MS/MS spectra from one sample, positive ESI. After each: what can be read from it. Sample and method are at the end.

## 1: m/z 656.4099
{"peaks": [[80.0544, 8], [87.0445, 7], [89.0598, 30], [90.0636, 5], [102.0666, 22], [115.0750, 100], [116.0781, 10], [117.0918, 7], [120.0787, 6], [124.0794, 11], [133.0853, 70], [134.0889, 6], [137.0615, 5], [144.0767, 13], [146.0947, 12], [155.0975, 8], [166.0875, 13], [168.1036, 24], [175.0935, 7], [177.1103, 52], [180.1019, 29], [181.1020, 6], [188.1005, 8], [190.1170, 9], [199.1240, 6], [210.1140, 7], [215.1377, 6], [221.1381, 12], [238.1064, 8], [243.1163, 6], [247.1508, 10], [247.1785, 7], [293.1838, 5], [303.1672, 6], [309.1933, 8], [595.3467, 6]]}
Low-mass fragments fit 133.0853 C6H13O3+, 115.0750 C6H11O2+, 89.0598 C4H9O2+, 87.0445 C4H7O2+. Often a marker: 133.0853 (polyethylene glycol unit), 89.0598 (polyethylene glycol unit); isomers are possible. Formula: undetermined. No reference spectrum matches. Observed at 4.8 min.

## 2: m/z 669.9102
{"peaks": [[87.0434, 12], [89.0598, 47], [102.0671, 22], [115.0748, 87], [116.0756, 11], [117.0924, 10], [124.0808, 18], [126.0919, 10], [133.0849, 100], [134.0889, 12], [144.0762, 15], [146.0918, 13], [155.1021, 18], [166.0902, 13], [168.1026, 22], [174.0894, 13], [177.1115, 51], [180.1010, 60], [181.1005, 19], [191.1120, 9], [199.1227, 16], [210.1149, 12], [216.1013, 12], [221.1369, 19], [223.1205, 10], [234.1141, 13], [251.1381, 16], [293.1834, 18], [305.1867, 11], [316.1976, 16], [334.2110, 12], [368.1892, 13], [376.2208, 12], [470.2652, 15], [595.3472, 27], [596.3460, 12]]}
Low-mass fragments fit 146.0918 C5H12N3O2+, 144.0762 C5H10N3O2+, 115.0748 C6H11O2+, 89.0598 C4H9O2+, 87.0434 C4H7O2+. Often a marker: 89.0598 (polyethylene glycol unit); isomers are possible. Formula: undetermined. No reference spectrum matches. Observed at 4.9 min.

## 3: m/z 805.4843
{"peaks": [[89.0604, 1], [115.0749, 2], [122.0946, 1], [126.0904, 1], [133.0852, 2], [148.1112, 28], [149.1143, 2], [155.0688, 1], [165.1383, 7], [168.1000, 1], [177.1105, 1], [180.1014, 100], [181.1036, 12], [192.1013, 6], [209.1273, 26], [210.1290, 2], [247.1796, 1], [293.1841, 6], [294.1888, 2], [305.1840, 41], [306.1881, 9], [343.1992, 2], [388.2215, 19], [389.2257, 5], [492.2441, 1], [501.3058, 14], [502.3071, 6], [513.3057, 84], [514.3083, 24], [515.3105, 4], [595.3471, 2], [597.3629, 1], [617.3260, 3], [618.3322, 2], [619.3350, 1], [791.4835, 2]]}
Low-mass fragments fit 165.1383 C10H17N2+, 148.1112 C10H14N+. Formula: undetermined. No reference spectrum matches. Observed at 4.9 min.

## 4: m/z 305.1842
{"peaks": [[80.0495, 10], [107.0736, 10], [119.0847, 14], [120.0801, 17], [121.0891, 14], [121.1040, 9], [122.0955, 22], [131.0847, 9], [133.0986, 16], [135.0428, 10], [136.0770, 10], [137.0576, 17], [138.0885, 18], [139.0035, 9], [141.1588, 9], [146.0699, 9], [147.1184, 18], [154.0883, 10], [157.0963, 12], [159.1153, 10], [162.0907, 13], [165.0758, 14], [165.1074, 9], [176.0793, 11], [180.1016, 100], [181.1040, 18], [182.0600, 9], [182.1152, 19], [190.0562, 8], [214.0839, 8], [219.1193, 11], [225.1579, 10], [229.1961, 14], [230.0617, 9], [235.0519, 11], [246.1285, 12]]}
Low-mass fragments fit 131.0847 C10H11+, 122.0955 C8H12N+, 120.0801 C8H10N+, 119.0847 C9H11+, 80.0495 C5H6N+. Often a marker: 120.0801 (phenylalanine immonium); isomers are possible. Formula: undetermined. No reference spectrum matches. Observed at 4.9 min.

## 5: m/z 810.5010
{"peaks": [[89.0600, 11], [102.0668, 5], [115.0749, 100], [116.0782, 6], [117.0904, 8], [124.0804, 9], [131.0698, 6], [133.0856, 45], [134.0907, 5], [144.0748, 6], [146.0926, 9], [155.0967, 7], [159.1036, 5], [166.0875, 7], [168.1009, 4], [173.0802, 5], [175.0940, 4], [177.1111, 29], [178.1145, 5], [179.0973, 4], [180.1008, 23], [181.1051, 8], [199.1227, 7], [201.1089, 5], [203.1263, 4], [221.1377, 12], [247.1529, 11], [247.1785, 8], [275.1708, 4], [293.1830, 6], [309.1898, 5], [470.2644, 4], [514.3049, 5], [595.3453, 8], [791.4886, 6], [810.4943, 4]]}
Low-mass fragments fit 133.0856 C6H13O3+, 131.0698 C6H11O3+, 115.0749 C6H11O2+, 89.0600 C4H9O2+. Often a marker: 133.0856 (polyethylene glycol unit); isomers are possible. Formula: undetermined. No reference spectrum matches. Observed at 5.0 min.

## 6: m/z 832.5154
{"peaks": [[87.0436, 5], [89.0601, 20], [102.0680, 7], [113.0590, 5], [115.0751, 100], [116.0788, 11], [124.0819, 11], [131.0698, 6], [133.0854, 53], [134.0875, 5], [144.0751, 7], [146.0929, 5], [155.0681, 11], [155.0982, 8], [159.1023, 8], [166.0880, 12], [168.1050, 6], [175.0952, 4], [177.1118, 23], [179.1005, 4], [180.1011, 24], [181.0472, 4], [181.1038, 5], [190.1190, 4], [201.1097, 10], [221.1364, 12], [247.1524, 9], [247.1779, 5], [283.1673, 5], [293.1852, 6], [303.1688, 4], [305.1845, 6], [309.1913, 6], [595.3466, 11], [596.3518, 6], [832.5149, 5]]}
Low-mass fragments fit 133.0854 C6H13O3+, 131.0698 C6H11O3+, 115.0751 C6H11O2+, 89.0601 C4H9O2+, 87.0436 C4H7O2+. Often a marker: 133.0854 (polyethylene glycol unit), 89.0601 (polyethylene glycol unit); isomers are possible. Formula: undetermined. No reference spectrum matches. Observed at 5.0 min.

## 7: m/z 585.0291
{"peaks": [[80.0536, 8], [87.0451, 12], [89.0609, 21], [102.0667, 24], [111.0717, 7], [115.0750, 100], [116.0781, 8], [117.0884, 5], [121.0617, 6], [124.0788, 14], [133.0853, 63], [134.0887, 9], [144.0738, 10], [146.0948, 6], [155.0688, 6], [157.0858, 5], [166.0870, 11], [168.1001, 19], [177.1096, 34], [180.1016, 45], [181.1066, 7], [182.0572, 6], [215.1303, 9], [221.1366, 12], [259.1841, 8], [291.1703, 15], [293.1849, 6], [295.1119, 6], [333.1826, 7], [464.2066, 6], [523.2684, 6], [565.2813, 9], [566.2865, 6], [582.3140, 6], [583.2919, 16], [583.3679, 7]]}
Low-mass fragments fit 157.0858 C8H13O3+, 133.0853 C6H13O3+, 115.0750 C6H11O2+. Often a marker: 133.0853 (polyethylene glycol unit); isomers are possible. Formula: undetermined. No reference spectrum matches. Observed at 5.0 min.

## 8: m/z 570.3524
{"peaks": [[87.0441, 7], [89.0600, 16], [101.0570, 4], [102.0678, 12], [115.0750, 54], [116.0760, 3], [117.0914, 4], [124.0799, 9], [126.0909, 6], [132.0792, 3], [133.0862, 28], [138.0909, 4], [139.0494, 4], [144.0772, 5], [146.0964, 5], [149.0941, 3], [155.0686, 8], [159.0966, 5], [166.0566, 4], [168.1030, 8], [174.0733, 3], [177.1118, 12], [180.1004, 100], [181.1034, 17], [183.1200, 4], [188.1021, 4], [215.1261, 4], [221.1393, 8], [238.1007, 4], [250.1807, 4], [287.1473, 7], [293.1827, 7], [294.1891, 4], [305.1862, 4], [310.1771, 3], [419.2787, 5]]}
Low-mass fragments fit 133.0862 C6H13O3+, 126.0909 C7H12NO+, 115.0750 C6H11O2+, 89.0600 C4H9O2+, 87.0441 C4H7O2+. Often a marker: 133.0862 (polyethylene glycol unit), 89.0600 (polyethylene glycol unit); isomers are possible. Formula: undetermined. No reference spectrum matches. Observed at 5.0 min.

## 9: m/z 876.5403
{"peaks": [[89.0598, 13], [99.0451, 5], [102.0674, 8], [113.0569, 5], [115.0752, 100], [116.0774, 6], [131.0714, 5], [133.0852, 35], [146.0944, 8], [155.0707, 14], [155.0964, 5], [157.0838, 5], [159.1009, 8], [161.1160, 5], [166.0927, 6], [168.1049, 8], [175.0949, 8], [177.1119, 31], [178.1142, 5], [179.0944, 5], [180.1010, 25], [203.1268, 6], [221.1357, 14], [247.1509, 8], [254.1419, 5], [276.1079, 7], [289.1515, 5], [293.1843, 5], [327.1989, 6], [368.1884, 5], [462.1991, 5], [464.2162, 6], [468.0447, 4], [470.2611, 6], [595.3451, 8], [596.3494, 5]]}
Low-mass fragments fit 159.1009 C8H15O3+, 115.0752 C6H11O2+, 89.0598 C4H9O2+. Formula: undetermined. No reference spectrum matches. Observed at 5.0 min.

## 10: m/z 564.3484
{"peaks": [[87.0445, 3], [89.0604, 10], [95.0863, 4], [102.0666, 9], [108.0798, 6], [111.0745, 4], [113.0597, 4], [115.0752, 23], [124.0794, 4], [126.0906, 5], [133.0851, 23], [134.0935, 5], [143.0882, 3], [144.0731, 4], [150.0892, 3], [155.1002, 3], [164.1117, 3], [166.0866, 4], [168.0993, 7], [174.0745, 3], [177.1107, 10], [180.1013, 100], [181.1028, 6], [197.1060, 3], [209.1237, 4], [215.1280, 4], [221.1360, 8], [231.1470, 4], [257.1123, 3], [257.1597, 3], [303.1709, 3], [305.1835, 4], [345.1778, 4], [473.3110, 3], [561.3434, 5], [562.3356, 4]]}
Low-mass fragments fit 115.0752 C6H11O2+, 108.0798 C7H10N+. Formula: undetermined. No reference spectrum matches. Observed at 5.0 min.

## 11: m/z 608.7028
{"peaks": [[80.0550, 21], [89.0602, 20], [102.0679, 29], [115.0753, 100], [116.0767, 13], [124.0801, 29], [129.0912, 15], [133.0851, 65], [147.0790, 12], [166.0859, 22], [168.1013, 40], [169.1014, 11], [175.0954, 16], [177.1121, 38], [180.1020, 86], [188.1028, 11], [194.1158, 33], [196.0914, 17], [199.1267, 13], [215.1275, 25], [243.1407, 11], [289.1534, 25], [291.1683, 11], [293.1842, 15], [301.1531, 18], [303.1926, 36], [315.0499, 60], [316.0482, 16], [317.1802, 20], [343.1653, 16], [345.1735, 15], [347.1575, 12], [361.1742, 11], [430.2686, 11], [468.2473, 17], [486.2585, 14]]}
Low-mass fragments fit 129.0912 C7H13O2+, 115.0753 C6H11O2+. Formula: undetermined. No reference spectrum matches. Observed at 5.0 min.

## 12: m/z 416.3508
{"peaks": [[95.0849, 3, "C7H11+"], [114.0896, 6], [118.0883, 5], [126.1275, 3, "C8H16N+"], [130.0682, 3], [133.1008, 5, "C10H13+"], [143.0848, 3, "C11H11+"], [145.1012, 6, "C11H13+"], [147.1149, 11], [149.1367, 2], [159.1161, 3, "C12H15+"], [161.1315, 27, "C12H17+"], [162.1346, 2], [163.1098, 2], [168.1002, 3], [169.0999, 3, "C13H13+"], [173.1327, 3, "C13H17+"], [175.1494, 3], [180.1013, 3, "C10H14NO2+"], [184.1162, 5], [199.1479, 4, "C15H19+"], [201.1611, 3], [213.1642, 3], [230.1199, 6], [253.1919, 3], [255.2101, 18, "C19H27+"], [256.2144, 4], [269.1838, 3], [273.2205, 26, "C19H29O+"], [274.2204, 4], [292.1157, 3], [295.1454, 3], [398.3411, 17, "C27H44NO+ (loss of H2O)"], [399.3453, 4], [414.3329, 3], [416.3509, 100, "C27H46NO2+ (precursor)"]]}
Likely Tomatidine, CC1CCC2(NC1)OC1CC3C4CCC5CC(O)CCC5(C)C4CCC3(C)C1C2C (C27H45NO2, [M+H]+). Likely class: Steroids and steroid derivatives. Observed at 5.1 min.
Possible structures for C27H45NO2 [M+H]+ (probability): Tomatidine, CC1CCC2(NC1)OC1CC3C4CCC5CC(O)CCC5(C)C4CCC3(C)C1C2C, p=0.85; none of these, p=0.15

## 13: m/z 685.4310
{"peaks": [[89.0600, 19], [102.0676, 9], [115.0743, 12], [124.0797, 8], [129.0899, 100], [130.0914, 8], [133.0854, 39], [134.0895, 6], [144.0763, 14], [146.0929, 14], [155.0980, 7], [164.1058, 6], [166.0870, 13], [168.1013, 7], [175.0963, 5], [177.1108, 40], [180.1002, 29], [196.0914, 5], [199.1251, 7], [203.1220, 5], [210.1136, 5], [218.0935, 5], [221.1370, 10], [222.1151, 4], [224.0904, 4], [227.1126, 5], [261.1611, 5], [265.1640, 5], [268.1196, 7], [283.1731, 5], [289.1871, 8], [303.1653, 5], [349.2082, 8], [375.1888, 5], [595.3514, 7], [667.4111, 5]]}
Low-mass fragments fit 144.0763 C5H10N3O2+, 133.0854 C6H13O3+, 89.0600 C4H9O2+. Often a marker: 133.0854 (polyethylene glycol unit), 89.0600 (polyethylene glycol unit); isomers are possible. Formula: undetermined. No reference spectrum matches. Observed at 5.1 min.

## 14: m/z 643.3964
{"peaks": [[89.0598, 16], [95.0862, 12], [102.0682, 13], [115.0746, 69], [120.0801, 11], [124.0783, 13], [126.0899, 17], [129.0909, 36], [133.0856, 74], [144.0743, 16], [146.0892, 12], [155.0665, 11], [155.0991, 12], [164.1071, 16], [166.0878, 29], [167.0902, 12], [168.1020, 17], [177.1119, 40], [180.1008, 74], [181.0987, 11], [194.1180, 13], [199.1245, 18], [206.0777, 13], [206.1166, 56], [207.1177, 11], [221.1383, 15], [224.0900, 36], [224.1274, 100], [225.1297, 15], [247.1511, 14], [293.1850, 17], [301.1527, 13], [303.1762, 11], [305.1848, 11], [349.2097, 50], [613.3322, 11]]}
Low-mass fragments fit 168.1020 C9H14NO2+, 164.1071 C10H14NO+, 133.0856 C6H13O3+, 129.0909 C7H13O2+, 120.0801 C8H10N+, 89.0598 C4H9O2+. Often a marker: 133.0856 (polyethylene glycol unit), 89.0598 (polyethylene glycol unit); isomers are possible. Formula: undetermined. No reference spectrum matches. Observed at 5.1 min.

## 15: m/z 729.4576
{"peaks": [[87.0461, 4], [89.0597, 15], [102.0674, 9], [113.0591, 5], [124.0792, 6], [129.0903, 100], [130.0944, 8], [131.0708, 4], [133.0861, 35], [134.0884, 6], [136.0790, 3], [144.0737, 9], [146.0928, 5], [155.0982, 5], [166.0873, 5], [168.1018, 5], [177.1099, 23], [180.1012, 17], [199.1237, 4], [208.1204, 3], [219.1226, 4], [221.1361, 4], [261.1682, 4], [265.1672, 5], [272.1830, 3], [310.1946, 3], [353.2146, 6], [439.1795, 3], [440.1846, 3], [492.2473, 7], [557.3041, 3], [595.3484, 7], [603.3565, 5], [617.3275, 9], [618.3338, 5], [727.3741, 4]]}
Low-mass fragments fit 133.0861 C6H13O3+, 89.0597 C4H9O2+. Often a marker: 133.0861 (polyethylene glycol unit); isomers are possible. Formula: undetermined. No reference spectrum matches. Observed at 5.1 min.

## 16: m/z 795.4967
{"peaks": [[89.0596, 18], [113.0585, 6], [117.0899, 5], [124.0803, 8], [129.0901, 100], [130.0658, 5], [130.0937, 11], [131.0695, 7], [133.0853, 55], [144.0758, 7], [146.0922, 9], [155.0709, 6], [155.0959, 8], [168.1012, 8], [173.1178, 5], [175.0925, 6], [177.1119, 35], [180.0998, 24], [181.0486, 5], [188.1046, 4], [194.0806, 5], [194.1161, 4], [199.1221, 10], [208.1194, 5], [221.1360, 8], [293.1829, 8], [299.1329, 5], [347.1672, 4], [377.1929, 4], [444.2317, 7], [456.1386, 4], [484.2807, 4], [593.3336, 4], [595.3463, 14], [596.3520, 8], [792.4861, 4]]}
Low-mass fragments fit 144.0758 C5H10N3O2+, 133.0853 C6H13O3+, 89.0596 C4H9O2+. Often a marker: 133.0853 (polyethylene glycol unit), 89.0596 (polyethylene glycol unit); isomers are possible. Formula: undetermined. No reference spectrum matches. Observed at 5.2 min.

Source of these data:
Species: Homo sapiens
Acquired on: maXis (Bruker Daltonics maXis series)
Preparation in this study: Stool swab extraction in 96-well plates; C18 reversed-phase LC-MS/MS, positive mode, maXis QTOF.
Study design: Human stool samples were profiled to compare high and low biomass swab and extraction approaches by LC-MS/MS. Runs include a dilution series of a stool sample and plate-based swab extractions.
Dose: dilution factor 2
Material: human stool
Project: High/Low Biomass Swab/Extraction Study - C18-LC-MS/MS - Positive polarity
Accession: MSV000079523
